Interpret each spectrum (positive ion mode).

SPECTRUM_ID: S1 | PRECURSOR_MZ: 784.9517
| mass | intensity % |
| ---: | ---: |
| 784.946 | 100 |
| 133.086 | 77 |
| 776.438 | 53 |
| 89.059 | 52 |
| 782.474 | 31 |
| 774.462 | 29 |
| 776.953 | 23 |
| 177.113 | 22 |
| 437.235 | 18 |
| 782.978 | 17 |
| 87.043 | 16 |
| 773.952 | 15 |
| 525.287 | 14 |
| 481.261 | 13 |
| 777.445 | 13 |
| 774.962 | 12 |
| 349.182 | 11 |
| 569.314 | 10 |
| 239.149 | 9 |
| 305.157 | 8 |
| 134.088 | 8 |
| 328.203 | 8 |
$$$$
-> Small ions: 133.086 C6H13O3+, 89.059 C4H9O2+. RT 3.5 min.

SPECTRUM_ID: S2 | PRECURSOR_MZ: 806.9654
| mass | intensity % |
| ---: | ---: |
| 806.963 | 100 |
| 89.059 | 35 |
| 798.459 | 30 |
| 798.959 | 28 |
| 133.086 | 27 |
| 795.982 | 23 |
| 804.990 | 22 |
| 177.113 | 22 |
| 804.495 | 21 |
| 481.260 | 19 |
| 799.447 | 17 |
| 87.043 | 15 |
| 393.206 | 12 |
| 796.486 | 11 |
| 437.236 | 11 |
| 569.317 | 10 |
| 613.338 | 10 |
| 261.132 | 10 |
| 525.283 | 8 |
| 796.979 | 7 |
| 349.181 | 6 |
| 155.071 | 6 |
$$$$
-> Small ions: 133.086 C6H13O3+, 89.059 C4H9O2+. RT 3.5 min.

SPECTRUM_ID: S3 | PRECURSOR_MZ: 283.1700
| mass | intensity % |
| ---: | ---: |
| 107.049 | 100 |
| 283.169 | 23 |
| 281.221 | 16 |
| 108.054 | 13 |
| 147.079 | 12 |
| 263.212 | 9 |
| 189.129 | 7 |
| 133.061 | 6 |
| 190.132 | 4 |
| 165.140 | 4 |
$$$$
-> Ion formula C19H23O2+; adduct and structure open. This scan alone may not settle the call. Estimated probability 0.95. RT 3.5 min.

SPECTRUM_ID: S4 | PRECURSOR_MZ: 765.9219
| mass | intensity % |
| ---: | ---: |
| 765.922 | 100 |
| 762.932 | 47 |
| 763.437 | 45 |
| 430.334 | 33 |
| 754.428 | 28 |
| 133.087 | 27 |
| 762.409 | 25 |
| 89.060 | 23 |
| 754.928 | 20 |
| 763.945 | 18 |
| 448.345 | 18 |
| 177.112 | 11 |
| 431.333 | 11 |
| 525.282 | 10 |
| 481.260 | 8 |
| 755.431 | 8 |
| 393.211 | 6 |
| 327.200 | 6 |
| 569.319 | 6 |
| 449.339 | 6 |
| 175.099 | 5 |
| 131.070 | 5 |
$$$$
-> Small ions: 131.070 C6H11O3+, 89.060 C4H9O2+. RT 3.4 min.

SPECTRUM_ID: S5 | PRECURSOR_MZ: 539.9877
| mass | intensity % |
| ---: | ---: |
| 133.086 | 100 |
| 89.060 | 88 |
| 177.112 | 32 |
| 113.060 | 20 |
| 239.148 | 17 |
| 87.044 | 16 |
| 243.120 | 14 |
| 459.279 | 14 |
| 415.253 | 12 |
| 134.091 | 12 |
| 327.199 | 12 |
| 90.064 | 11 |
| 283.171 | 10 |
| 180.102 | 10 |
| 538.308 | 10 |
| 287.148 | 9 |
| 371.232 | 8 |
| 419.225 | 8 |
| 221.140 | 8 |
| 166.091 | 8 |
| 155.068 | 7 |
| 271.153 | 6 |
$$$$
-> Small ions: 133.086 C6H13O3+, 89.060 C4H9O2+, 87.044 C4H7O2+. RT 3.5 min.

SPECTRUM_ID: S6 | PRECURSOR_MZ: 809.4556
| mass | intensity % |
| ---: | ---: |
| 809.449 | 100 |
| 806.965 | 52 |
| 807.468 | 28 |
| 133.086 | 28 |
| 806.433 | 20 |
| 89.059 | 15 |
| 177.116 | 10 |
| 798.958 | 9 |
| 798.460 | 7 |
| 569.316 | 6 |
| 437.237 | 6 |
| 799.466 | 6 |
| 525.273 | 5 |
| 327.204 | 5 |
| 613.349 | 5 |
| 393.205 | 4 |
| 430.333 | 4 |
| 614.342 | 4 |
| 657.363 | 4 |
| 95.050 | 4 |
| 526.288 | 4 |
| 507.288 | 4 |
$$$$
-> Small ions: 89.059 C4H9O2+. RT 3.5 min.

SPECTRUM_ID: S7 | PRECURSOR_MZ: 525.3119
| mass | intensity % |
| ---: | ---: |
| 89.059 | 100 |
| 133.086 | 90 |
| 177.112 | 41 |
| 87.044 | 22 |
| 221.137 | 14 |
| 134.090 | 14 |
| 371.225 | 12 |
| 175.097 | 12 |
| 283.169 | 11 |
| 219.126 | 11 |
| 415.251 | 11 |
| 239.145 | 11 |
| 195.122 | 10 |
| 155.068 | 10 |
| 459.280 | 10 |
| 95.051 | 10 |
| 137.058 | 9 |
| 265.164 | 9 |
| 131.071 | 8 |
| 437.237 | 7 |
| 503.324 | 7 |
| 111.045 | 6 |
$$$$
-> Small ions: 133.086 C6H13O3+, 131.071 C6H11O3+, 89.059 C4H9O2+, 87.044 C4H7O2+. RT 3.5 min.

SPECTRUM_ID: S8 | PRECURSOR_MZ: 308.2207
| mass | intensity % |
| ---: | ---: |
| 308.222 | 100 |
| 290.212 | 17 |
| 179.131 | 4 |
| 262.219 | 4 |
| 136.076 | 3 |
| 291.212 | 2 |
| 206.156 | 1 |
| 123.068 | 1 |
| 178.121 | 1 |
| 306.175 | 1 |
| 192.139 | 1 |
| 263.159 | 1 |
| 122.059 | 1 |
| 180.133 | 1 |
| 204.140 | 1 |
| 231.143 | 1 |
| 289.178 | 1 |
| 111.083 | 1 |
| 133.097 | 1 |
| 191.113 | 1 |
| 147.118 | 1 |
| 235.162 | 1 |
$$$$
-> Ion formula C18H30NO3+; adduct and structure open. This scan alone may not settle the call. RT 3.6 min.

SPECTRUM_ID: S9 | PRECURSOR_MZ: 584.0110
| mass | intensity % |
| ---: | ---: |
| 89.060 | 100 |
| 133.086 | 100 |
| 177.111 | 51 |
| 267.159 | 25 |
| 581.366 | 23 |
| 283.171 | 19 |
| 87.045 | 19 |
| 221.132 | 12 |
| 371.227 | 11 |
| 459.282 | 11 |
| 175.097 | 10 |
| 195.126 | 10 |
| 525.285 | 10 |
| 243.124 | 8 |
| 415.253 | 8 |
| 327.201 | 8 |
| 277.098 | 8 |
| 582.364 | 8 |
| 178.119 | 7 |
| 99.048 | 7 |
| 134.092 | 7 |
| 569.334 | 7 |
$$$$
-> Small ions: 133.086 C6H13O3+, 89.060 C4H9O2+. RT 3.6 min.

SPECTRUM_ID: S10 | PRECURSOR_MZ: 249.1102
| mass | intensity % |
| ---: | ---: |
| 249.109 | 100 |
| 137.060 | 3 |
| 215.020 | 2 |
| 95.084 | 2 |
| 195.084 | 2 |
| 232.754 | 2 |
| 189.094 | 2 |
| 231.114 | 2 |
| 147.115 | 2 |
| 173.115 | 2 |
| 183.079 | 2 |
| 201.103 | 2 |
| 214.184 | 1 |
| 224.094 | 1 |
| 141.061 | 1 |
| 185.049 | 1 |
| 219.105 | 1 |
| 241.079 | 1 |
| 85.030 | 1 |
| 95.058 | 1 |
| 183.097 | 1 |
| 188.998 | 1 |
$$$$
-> Best ion formula, uncertain: C12H18NaO4+. This scan alone may not settle the call. RT 3.5 min.

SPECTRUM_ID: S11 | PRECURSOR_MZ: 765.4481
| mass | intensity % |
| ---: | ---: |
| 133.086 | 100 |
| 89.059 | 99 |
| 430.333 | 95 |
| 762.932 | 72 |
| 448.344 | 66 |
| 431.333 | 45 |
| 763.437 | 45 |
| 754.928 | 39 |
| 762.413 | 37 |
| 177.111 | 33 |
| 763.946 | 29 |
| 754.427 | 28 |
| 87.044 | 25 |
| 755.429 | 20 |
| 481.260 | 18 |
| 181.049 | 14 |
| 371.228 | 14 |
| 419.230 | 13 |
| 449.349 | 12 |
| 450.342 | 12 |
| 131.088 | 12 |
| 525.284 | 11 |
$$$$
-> Small ions: 133.086 C6H13O3+, 89.059 C4H9O2+, 87.044 C4H7O2+. RT 3.4 min.

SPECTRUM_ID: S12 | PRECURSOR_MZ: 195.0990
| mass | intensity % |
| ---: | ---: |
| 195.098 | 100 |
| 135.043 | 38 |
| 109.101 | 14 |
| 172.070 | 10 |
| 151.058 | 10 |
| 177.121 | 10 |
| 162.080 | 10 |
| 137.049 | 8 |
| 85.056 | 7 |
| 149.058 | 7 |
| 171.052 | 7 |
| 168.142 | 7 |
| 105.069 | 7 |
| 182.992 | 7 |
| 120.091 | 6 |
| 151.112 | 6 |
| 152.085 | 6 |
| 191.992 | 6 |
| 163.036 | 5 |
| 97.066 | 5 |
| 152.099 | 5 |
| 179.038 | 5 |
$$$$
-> Best ion formula, uncertain: C9H16NaO3+. This scan alone may not settle the call. RT 3.6 min.

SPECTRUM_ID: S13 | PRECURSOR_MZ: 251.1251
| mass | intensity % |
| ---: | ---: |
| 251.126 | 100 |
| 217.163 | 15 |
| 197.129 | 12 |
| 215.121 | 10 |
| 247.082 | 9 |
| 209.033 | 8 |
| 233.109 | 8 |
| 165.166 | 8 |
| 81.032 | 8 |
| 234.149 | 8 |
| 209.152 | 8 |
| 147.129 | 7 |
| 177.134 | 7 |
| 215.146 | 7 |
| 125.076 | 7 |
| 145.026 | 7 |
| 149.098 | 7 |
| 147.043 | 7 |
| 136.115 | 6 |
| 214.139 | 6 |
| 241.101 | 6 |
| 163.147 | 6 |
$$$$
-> Best ion formula, uncertain: C12H20NaO4+. This scan alone may not settle the call. RT 3.7 min.

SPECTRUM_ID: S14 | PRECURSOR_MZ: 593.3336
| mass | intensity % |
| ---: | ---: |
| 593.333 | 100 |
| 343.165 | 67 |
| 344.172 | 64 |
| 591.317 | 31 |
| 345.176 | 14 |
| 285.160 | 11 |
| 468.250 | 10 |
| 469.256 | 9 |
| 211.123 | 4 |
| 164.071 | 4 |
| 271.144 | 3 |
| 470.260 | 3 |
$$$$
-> Main product ions: 343.165 C19H23N2O4+, 285.160 C17H21N2O2+, 211.123 C14H15N2+. Likely formula C33H44N4O6 ([M+H]+, ion C33H45N4O6+). Likely class: Tetrapyrroles and derivatives. Estimated probability 0.86. RT 3.5 min.
Structure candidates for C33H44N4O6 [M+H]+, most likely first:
CCC1=C(C)C(=O)NC1CC1=NC(=Cc2[nH]c(CC3NC(=O)C(CC)C3C)c(C)c2CCC(=O)O)C(CCC(=O)O)=C1C (in silico) (0.12)
CCC=C(C)C(Cc1[nH]c(C=C2N=C(CC3NC(=O)C(C)=C3CC)C(C)=C2CCC(=O)O)c(CCC(=O)O)c1C)NC=O (0.04)
something else (0.84)

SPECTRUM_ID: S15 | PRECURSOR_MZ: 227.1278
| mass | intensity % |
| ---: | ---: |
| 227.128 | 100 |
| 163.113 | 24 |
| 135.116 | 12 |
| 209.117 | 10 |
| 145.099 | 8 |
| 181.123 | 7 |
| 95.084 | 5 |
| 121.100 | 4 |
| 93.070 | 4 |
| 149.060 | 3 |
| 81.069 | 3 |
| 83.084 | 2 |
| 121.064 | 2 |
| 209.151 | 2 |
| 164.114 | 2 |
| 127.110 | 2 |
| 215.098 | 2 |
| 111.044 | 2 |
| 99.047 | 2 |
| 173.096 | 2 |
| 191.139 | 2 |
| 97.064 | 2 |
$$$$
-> Mass differences fit H2O to 209.117, CH2O2 to 181.123, C6H10O4 to 81.069. Likely formula C12H18O4 ([M+H]+, ion C12H19O4+). This scan alone may not settle the call. Estimated probability 0.85. RT 3.5 min.

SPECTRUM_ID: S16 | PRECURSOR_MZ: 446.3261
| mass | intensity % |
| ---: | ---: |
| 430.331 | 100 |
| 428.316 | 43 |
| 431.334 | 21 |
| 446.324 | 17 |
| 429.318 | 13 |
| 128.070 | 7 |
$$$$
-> Mass differences fit H2O to 428.316. Fragment formulas: 428.316 C27H42NO3+, 128.070 C6H10NO2+. Ion formula C27H44NO4+; adduct and structure open. RT 3.6 min.

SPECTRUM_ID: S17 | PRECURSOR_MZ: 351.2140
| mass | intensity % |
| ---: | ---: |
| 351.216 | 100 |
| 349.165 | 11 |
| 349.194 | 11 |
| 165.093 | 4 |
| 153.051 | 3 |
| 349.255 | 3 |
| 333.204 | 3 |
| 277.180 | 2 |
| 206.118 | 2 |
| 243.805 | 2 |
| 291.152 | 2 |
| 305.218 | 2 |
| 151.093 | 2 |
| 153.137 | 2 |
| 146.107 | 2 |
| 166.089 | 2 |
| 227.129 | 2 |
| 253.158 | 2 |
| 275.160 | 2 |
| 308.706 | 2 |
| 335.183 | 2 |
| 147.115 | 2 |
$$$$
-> Mass differences fit H2O to 333.204. RT 3.6 min.

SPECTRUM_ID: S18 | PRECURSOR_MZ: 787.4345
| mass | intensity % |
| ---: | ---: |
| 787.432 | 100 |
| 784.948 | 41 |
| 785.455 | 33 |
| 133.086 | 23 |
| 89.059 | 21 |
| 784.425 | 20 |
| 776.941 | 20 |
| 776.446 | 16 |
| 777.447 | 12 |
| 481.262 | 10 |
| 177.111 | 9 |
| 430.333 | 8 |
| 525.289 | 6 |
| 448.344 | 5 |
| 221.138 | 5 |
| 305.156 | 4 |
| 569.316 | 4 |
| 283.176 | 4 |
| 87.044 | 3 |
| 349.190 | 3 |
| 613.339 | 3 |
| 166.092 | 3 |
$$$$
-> Small ions: 133.086 C6H13O3+, 89.059 C4H9O2+, 87.044 C4H7O2+. RT 3.5 min.

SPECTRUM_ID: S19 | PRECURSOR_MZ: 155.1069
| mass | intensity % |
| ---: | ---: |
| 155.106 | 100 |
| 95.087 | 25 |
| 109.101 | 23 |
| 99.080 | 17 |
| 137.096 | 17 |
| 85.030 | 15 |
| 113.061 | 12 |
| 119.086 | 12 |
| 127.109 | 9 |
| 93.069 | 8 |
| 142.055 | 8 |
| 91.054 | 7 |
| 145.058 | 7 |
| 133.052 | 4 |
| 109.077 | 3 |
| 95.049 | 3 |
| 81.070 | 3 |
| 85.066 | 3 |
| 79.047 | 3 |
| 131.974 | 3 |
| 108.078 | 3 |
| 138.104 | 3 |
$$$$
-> Mass differences fit H2O to 137.096, C3H6 to 113.061, CH2O2 to 109.101, C2H4O2 to 95.087. Ion formula C9H15O2+; adduct and structure open. This scan alone may not settle the call. RT 3.6 min.

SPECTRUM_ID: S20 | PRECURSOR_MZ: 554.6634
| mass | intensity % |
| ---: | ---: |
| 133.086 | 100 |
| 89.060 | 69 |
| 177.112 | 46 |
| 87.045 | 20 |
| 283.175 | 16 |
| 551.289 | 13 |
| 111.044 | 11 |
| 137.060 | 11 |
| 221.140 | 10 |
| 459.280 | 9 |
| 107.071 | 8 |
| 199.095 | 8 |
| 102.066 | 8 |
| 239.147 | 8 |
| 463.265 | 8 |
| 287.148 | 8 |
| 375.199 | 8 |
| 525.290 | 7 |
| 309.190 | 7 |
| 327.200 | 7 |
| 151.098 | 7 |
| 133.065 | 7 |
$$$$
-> Small ions: 151.098 C7H11N4+, 133.086 C6H13O3+, 102.066 C3H8N3O+, 89.060 C4H9O2+. RT 3.5 min.

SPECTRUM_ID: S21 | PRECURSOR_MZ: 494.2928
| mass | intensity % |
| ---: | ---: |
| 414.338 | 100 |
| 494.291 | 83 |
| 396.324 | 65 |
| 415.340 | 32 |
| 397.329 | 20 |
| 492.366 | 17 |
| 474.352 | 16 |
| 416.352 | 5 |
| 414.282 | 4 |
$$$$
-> Ion formula C27H44NO5S+; adduct and structure open. RT 3.6 min.

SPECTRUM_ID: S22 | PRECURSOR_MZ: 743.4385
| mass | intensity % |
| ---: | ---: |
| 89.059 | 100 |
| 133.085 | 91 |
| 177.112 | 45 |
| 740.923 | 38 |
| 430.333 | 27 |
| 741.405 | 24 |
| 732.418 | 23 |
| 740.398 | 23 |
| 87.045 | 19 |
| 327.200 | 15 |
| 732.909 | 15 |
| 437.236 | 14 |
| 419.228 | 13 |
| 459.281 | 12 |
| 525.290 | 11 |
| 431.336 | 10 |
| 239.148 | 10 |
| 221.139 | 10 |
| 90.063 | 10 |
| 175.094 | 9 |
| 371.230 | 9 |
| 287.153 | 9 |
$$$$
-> Small ions: 133.085 C6H13O3+, 89.059 C4H9O2+. RT 3.4 min.

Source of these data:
Organism or sample type: Homo sapiens
Mass spectrometer: maXis
Preparation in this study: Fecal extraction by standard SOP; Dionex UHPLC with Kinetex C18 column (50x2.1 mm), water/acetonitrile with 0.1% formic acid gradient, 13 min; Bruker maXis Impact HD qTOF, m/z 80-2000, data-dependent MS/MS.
Material: feces
Title: Danone fermentation study
Tags: fecal, fermentation, fermented foods
